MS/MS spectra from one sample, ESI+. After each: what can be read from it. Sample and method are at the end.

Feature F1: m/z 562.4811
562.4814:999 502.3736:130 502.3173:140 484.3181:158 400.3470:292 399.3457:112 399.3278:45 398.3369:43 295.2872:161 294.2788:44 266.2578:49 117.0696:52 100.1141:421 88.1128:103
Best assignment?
By mass alone: 117.0696 C9H9+, 88.1128 C5H14N+. No confident formula. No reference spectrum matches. Retention 5.0 min.

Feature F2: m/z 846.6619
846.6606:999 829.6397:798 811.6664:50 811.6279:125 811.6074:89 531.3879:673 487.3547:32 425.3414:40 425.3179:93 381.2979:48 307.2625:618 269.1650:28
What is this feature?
Precursor loses NH3 to 829.6397, H2O + NH3 to 811.6279. No confident formula. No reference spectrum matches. Retention 4.4 min.

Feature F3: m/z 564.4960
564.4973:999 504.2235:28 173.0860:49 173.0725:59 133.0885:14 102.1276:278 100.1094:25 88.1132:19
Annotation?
Tentative composition C35H66NO4+. Retention 4.9 min.

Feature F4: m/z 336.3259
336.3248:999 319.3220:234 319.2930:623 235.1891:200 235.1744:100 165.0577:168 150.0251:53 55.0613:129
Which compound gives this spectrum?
Tentative composition C22H42NO+. A better scan would help confirm this. Retention 3.7 min.

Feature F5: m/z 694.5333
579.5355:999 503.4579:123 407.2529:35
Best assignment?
Tentative composition C37H77NO8P+. Retention 4.8 min.

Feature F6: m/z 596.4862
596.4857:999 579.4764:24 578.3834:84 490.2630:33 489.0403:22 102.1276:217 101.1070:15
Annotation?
By mass alone: 102.1276 C6H16N+, 101.1070 C5H13N2+. No confident formula. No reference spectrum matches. Retention 3.8 min.

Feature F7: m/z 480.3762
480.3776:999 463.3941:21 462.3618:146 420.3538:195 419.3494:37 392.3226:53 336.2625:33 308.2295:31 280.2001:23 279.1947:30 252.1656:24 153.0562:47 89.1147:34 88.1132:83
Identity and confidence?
By mass alone: 88.1132 C5H14N+. No confident formula. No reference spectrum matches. Retention 4.1 min.

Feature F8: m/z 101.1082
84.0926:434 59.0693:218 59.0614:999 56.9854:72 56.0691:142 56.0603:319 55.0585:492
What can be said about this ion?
Precursor loses C3H6 to 59.0614. By mass alone: 59.0614 C2H7N2+. No confident formula. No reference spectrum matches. Retention 4.3 min.

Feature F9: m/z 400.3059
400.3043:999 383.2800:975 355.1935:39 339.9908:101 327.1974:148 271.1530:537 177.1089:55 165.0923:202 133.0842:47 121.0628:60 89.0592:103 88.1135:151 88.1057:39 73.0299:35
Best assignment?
Precursor loses NH3 to 383.2800. Ranked ion formulas (unconfirmed): C22H42NO5+ 0.67. Under C22H42NO5+: fragment formulas: 383.2800 C22H39O5+, 271.1530 C14H23O5+. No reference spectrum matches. Retention 3.4 min.

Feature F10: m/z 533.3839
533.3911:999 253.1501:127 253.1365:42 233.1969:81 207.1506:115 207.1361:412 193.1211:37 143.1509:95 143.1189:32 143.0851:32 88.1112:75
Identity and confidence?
By mass alone: 143.1189 C7H15N2O+, 143.0851 C11H11+, 88.1112 C5H14N+. No confident formula. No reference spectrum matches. Retention 4.9 min.

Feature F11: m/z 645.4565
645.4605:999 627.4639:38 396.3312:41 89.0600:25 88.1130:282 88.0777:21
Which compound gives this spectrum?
By mass alone: 89.0600 C4H9O2+, 88.1130 C5H14N+. No confident formula. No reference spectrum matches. Retention 4.6 min.

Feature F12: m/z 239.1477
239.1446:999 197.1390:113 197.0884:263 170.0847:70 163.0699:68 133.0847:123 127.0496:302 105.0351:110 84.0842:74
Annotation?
Precursor loses C2H2O to 197.1390. By mass alone: 127.0496 C5H7N2O2+. No confident formula. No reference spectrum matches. Retention 4.3 min.

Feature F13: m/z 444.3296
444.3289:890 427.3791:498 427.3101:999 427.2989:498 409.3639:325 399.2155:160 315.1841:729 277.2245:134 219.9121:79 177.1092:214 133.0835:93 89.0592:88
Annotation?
Tentative composition C24H46NO6+. The call may need more than this one scan. Retention 4.8 min.

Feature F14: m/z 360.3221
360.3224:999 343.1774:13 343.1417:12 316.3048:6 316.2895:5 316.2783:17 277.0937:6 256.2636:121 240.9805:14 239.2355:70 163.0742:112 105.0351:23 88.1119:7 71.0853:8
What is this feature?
Probably FA 22:1 amide, C22H43NO, as [M+Na]+. This ion alone may not settle the call. Retention 4.6 min.
Peak assignments: 71.0853: C5H11+ | 88.1119: C5H14N+ | 239.2355: C16H31O+ (loss of C6H12NNa) | 256.2636: C16H34NO+ (loss of C6H9Na) | 360.3224: precursor

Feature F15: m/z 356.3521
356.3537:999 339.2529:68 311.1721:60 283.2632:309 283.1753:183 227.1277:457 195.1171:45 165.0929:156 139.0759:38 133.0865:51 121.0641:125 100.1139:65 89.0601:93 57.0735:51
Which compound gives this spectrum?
By mass alone: 133.0865 C6H13O3+, 89.0601 C4H9O2+. Commonly read as 89.0601 (polyethylene glycol unit), though other structures fit. No confident formula. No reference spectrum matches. Retention 5.1 min.

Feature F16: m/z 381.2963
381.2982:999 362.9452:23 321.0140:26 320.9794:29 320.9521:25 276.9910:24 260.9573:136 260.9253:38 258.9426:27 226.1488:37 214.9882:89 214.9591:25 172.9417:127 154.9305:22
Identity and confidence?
Tentative composition C21H42NaO4+. This ion alone may not settle the call. Retention 3.6 min.

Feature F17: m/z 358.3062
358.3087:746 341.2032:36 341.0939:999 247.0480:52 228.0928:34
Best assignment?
Tentative composition C22H41NNaO+. This ion alone may not settle the call. Retention 3.7 min.

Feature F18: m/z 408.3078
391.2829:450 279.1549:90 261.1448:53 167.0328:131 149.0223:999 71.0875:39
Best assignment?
C24H42NO4+; most likely C24H38O4 as [M+NH4]+. No structure assigned. Likely class: Benzene and substituted derivatives. Retention 4.4 min.
Candidates for C24H38O4 [M+NH4]+, with the chance of each: Bis(2-ethylhexyl) terephthalate, CCCCC(CC)COC(=O)c1ccc(C(=O)OCC(CC)CCCC)cc1 30% | bis(2-ethylhexyl) benzene-1,3-dicarboxylate, CCCCC(CC)COC(=O)c1cccc(C(=O)OCC(CC)CCCC)c1 9% | dioctyl benzene-1,4-dicarboxylate, CCCCCCCCOC(=O)c1ccc(C(=O)OCCCCCCCC)cc1 6% | bis(6-methylheptyl) benzene-1,3-dicarboxylate, CC(C)CCCCCOC(=O)c1cccc(C(=O)OCCCCCC(C)C)c1 4% | dioctyl benzene-1,3-dicarboxylate, CCCCCCCCOC(=O)c1cccc(C(=O)OCCCCCCCC)c1 4% | not listed 47%
Peak assignments: 149.0223: C8H5O3+ | 167.0328: C8H7O4+ | 391.2829: C24H39O4+ (loss of NH3)

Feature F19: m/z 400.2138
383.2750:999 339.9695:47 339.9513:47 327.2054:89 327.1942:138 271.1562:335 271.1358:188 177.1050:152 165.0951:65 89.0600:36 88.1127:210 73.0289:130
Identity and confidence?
By mass alone: 88.1127 C5H14N+, 73.0289 C3H5O2+. No confident formula. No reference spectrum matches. Retention 4.5 min.

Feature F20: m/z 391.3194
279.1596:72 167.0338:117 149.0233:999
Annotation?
C25H43O3+; most likely C25H42O3 as [M+H]+. No structure assigned. Retention 4.8 min.

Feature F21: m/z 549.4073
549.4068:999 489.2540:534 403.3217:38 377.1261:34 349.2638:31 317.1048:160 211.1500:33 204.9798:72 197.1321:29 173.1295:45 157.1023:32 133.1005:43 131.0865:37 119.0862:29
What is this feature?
By mass alone: 133.1005 C10H13+, 131.0865 C10H11+, 119.0862 C9H11+. No confident formula. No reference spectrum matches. Retention 4.6 min.

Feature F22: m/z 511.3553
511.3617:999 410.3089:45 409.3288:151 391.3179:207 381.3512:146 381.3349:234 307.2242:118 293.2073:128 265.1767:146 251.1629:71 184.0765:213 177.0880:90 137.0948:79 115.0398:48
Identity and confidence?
By mass alone: 115.0398 C5H7O3+. No confident formula. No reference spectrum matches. Retention 4.7 min.

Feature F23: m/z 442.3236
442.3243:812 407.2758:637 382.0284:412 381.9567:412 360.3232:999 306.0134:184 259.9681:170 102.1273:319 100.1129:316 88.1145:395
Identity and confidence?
By mass alone: 102.1273 C6H16N+, 100.1129 C6H14N+. No confident formula. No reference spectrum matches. Retention 4.5 min.

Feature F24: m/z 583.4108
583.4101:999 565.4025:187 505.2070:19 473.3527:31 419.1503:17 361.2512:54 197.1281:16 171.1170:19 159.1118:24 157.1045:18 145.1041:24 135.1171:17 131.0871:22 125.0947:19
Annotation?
Precursor loses H2O to 565.4025. By mass alone: 171.1170 C13H15+, 135.1171 C10H15+. No confident formula. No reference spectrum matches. Retention 3.5 min.

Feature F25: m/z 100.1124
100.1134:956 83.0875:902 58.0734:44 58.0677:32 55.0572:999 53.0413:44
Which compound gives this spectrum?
The ion is C6H14N+. Retention 4.5 min.

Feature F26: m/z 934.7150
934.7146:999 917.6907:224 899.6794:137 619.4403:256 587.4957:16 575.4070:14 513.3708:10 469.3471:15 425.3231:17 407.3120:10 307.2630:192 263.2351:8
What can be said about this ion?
Precursor loses NH3 to 917.6907, H2O + NH3 to 899.6794. No confident formula. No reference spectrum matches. Retention 4.3 min.

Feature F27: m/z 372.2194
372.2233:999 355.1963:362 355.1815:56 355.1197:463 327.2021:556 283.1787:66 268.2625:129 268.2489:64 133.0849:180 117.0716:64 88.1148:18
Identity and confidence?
Tentative composition C15H34NO9+. A better scan would help confirm this. Retention 4.9 min.
Candidates for C15H30O9 [M+NH4]+, with the chance of each: O=COCCOCCOCCOCCOCCOCCOCCO (in silico) 10% | not listed 90%
Peak assignments: 133.0849: C6H13O3+ | 283.1787: C15H25NO4+• | 327.2021: C14H31O8+ (loss of CH3NO) | 355.1963: C15H31O9+ (loss of NH3) | 372.2233: precursor

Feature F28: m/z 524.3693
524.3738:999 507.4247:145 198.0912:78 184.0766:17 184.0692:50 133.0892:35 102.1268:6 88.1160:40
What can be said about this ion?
Tentative composition C26H55NO7P+. Retention 3.5 min.

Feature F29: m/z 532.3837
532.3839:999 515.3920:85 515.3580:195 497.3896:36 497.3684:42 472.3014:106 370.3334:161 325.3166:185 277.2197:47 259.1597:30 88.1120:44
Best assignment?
Precursor loses NH3 to 515.3580, C6H10O5 to 370.3334. By mass alone: 88.1120 C5H14N+. No confident formula. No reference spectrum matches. Retention 4.0 min.

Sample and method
Sample origin: Homo sapiens
Study design: Study of how chronic exercise training and an acute exercise session affect metabolic risk factors and adipose tissue in overweight adults. Adipose tissue was sampled before and one hour after a 1 h exercise session. Pooled plasma, lipid standards and experiment pools serve as controls.
Sample: method: QTOF positive mode; treatment: before acute exercise; material: subcutaneous adipose tissue
Title: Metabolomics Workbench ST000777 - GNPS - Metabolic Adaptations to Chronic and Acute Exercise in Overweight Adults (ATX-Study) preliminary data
